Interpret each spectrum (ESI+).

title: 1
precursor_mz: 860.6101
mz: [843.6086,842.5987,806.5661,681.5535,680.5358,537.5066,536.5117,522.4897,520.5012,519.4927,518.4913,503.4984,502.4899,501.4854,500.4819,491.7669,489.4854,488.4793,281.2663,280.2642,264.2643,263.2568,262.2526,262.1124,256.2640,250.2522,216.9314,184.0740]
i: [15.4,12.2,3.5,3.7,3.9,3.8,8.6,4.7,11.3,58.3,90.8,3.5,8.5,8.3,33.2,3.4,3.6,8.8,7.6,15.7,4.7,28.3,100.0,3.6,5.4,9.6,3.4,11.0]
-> Tentatively the lipid Hex2Cer 34:2;O2 (C46H85NO13, [M+H]+). Eluted at 581 s.
Peaks:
m/z 250.2522 C17H32N+
m/z 256.2640 C16H34NO+
m/z 262.2526 C18H32N+
m/z 280.2642 C18H34NO+
m/z 488.4793 C33H62NO+
m/z 500.4819 C34H62NO+
m/z 518.4913 C34H64NO2+
m/z 522.4897 C33H64NO3+
m/z 842.5987 C46H84NO12+ loss of H2O
m/z 843.6086 C46H85NO12+•

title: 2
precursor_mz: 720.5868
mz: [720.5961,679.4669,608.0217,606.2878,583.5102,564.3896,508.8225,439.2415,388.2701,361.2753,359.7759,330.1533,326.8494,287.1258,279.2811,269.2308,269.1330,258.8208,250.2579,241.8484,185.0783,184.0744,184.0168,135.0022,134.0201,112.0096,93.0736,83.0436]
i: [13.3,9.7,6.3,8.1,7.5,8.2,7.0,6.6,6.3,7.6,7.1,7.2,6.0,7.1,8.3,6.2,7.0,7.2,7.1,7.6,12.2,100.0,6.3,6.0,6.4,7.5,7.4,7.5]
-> Tentative composition C40H83NO7P+. Likely class: Glycerophospholipids. Eluted at 579 s.
Peaks:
m/z 184.0168 C7H7NO3P+
m/z 361.2753 C23H37O3+
m/z 583.5102 C39H67O3+
m/z 720.5961 precursor

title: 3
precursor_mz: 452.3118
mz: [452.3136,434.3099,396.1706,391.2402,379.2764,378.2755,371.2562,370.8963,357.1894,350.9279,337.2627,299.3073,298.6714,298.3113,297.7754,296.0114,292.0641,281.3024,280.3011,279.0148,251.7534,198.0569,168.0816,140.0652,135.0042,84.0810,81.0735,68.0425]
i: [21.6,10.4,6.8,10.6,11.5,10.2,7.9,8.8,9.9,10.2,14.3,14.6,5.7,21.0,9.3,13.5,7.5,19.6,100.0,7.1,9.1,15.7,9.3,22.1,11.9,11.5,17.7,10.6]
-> Tentatively the lipid LPE O-17:1 (C22H46NO6P, [M+H]+). Eluted at 425 s.

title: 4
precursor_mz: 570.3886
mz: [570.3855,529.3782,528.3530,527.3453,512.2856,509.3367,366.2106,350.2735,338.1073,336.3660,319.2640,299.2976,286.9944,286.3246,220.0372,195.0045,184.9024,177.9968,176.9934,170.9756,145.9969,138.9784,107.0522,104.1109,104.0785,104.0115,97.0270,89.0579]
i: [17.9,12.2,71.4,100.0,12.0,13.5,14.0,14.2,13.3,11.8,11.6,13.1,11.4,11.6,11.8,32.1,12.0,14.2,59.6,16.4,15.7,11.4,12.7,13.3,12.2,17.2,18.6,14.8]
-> Tentatively the lipid LPE O-24:2 (C29H58NO6P, [M+Na]+). Another ion of the same compound would help confirm this. Eluted at 554 s.
Peaks:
m/z 97.0270 C3H6NaO2+
m/z 138.9784 C2H4O5P+
m/z 145.9969 C2H6NNaO3P+
m/z 319.2640 C21H35O2+
m/z 509.3367 C27H51NaO5P+ loss of C2H7NO
m/z 527.3453 C27H53NaO6P+ loss of C2H5N
m/z 570.3855 precursor

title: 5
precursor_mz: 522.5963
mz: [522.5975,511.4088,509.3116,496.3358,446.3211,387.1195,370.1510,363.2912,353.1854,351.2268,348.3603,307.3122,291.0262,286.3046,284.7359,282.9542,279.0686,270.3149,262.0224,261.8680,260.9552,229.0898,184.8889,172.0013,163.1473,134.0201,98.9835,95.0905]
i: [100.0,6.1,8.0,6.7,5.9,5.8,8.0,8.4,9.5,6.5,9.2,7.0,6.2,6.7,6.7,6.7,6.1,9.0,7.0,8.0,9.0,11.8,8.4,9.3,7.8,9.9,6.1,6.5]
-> Tentative composition C36H76N+. Eluted at 521 s.

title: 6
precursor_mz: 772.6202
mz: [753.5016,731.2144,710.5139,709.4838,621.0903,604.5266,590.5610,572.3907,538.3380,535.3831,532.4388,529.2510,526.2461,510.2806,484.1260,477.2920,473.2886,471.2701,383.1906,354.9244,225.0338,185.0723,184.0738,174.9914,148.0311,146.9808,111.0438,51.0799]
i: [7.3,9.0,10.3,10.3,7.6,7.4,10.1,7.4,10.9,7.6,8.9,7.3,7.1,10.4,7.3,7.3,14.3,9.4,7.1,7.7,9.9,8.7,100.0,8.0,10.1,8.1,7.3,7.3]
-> Likely the lipid PC O-36:2 (C44H86NO7P, [M+H]+). Eluted at 459 s.
Peaks:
m/z 111.0438 C6H7O2+
m/z 473.2886 C24H44NO6P+•
m/z 590.5610 C35H77NO3P+

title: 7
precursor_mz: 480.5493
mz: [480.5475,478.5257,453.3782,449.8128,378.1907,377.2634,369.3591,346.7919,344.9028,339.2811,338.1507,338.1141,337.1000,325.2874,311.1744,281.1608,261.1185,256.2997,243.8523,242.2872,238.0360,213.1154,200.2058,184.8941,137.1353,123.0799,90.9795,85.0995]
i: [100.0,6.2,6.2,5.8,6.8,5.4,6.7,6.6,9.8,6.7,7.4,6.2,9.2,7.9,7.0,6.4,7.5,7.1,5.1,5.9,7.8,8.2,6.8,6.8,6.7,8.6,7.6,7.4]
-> Tentative composition C33H70N+. Eluted at 570 s.

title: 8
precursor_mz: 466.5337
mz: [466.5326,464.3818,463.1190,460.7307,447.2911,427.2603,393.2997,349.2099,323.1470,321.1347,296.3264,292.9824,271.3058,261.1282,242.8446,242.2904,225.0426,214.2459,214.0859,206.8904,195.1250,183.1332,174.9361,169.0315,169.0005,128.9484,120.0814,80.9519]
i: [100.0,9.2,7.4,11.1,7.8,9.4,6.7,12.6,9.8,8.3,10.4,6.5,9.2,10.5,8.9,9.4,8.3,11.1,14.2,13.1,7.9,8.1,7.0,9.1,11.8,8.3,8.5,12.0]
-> Tentative composition C32H68N+. Much of the strong signal is not assigned to this ion. Eluted at 517 s.

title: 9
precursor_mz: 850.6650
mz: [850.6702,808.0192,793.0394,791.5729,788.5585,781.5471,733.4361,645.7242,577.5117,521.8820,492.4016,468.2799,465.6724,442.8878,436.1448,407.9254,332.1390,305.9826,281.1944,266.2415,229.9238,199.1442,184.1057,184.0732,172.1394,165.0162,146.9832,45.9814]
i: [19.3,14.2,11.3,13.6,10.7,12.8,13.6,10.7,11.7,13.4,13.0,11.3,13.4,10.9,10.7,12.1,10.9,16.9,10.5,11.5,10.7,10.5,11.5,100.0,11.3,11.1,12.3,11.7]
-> Tentative composition C50H93NO7P+. Eluted at 560 s.

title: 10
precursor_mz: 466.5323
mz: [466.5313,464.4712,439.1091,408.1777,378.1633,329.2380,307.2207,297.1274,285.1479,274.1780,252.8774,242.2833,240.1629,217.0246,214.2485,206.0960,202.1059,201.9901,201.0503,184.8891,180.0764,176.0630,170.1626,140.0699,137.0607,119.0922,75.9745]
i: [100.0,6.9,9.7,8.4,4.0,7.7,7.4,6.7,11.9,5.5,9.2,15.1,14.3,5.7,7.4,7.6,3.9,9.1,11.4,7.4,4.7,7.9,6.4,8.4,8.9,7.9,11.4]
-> Tentative composition C32H68N+. A better scan would help confirm this. Eluted at 577 s.

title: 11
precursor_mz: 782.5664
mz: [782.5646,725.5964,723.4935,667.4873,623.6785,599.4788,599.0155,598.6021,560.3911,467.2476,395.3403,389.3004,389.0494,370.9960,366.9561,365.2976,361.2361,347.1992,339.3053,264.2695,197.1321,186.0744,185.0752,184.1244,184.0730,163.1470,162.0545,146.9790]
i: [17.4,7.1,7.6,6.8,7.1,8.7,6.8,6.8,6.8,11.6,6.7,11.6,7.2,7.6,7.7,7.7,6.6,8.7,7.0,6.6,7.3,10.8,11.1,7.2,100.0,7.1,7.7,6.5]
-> Likely the lipid PC 36:4 (C44H80NO8P, [M+H]+). Eluted at 471 s.
Peaks:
m/z 162.0545 C9H8NO2+
m/z 163.1470 C12H19+
m/z 197.1321 C15H17+
m/z 264.2695 C18H34N+
m/z 339.3053 C25H39+
m/z 361.2361 C22H33O4+
m/z 667.4873 C42H68O4P+
m/z 723.4935 C41H72O8P+ loss of C3H9N
m/z 782.5646 precursor

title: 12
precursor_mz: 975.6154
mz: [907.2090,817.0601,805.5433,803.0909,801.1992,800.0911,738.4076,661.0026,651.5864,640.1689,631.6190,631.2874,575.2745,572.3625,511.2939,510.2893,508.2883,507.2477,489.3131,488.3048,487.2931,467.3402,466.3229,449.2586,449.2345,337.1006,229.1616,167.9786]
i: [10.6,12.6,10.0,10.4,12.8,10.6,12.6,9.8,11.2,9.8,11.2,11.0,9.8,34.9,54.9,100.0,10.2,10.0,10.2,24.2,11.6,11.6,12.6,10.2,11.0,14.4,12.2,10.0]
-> [M+NH4]+ of C53H83NO14; best candidate, uncertain: 001, RAD, COC1CC2CCC(C)C(O)(O2)C(=O)C(=O)N2CCCCC2C(=O)OC(C(C)CC2CCC(OCCO)C(OC)C2)CC(=O)C(C)C=C(C)C(O)C(OC)C(=O)C(C)CC(C)C=CC=CC=C1C. Eluted at 455 s.
Peaks:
m/z 167.9786 C2H2NO8+
m/z 449.2586 C31H33N2O+
m/z 467.3402 C33H43N2+
m/z 488.3048 C21H46NO11+
m/z 507.2477 C29H35N2O6+
m/z 508.2883 C27H42NO8+
m/z 510.2893 C23H44NO11+
m/z 511.2939 C33H39N2O3+
m/z 572.3625 C26H54NO12+
m/z 631.2874 C32H43N2O11+
m/z 631.6190 C46H79+
m/z 738.4076 C38H60NO13+
Chance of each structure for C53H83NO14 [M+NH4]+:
001, RAD, COC1CC2CCC(C)C(O)(O2)C(=O)C(=O)N2CCCCC2C(=O)OC(C(C)CC2CCC(OCCO)C(OC)C2)CC(=O)C(C)C=C(C)C(O)C(OC)C(=O)C(C)CC(C)C=CC=CC=C1C 0.56
none of these 0.44

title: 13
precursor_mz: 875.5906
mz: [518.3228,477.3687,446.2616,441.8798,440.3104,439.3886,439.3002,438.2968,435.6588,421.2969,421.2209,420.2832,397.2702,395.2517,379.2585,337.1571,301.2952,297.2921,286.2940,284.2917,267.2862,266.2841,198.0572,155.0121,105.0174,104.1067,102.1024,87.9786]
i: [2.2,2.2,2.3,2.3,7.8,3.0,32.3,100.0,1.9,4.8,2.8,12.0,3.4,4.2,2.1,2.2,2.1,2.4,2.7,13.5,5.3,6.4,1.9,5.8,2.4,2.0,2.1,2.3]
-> Tentatively the lipid LPE O-16:1 (C21H44NO6P, [2M+H]+). Another ion of the same compound would help confirm this. Eluted at 413 s.
Peaks:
m/z 266.2841 C18H36N+
m/z 438.2968 C21H45NO6P+

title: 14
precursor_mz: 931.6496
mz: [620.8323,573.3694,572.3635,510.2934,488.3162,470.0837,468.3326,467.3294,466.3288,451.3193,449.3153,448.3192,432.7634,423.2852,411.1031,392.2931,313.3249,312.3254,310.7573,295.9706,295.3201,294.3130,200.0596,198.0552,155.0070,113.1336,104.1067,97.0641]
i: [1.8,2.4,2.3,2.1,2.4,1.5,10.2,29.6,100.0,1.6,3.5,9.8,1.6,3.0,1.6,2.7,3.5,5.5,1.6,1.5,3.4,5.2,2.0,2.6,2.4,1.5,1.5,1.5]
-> Tentative composition C46H97N2O12P2+. Eluted at 454 s.
Peaks:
m/z 312.3254 C20H42NO+

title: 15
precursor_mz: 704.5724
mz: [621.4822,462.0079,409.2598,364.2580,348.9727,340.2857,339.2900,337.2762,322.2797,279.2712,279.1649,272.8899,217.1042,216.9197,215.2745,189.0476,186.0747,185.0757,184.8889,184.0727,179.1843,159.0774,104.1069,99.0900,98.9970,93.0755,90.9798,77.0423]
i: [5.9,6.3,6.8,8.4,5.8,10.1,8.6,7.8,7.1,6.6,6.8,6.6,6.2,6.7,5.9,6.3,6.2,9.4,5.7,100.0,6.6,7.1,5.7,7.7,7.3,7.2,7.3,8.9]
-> By mass alone: 104.1069 C5H14NO+. Formula: undetermined. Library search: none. Eluted at 587 s.

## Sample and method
Organism or sample type: Homo sapiens
MS platform: maXis
Study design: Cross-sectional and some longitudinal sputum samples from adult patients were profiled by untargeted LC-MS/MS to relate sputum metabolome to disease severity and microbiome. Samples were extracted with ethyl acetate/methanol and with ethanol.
Method: C18 reversed-phase, positive ESI, maXis qTOF
Material: sputum
Title: Cross Sectional CF Sputum Samples
